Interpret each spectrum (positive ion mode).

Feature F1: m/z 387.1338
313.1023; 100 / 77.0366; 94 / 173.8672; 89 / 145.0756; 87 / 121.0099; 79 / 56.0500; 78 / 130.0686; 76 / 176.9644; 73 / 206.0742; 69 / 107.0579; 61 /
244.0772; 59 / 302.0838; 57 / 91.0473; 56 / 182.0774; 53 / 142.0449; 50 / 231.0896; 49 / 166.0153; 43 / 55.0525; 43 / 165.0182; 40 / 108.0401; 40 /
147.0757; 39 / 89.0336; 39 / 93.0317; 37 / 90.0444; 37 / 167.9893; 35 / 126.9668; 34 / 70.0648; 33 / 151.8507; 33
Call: By mass alone: 70.0648 C4H8N+, 56.0500 C3H6N+, 55.0525 C4H7+. Often a marker: 70.0648 (proline immonium); isomers are possible. No formula scored well. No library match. Retention 86 s.

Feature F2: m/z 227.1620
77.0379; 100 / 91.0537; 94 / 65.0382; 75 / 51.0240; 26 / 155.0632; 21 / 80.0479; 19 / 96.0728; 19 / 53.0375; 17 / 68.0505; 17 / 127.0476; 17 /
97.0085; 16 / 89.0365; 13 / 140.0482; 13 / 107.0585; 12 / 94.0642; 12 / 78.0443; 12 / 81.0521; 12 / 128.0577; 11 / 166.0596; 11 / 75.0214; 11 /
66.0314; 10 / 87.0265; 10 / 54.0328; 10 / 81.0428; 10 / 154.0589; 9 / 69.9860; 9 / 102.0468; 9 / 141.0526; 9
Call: No formula scored well. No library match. Retention 87 s.

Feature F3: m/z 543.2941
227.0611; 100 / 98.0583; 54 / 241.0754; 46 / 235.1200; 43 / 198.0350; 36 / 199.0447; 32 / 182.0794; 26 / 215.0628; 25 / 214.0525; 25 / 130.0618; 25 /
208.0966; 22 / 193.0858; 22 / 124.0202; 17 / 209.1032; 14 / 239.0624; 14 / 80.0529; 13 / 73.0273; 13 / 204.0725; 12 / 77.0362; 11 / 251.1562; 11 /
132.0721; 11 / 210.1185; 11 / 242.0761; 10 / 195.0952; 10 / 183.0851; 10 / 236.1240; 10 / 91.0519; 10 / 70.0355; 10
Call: By mass alone: 73.0273 C3H5O2+. No formula scored well. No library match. Retention 98 s.

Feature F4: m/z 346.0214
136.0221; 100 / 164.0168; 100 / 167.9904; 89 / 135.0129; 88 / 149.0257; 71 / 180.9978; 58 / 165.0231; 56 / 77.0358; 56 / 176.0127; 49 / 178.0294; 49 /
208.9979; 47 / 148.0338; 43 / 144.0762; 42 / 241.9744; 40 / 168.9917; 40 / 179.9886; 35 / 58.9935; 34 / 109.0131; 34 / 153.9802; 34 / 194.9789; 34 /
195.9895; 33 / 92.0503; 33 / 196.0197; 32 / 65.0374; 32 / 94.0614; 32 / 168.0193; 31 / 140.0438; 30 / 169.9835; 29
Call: By mass alone: 140.0438 C5H6N3O2+. No formula scored well. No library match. Retention 102 s.

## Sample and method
Sample origin: Antarctic bacteria
MS platform: Agilent QTOF
Run details: medium: M2
Title: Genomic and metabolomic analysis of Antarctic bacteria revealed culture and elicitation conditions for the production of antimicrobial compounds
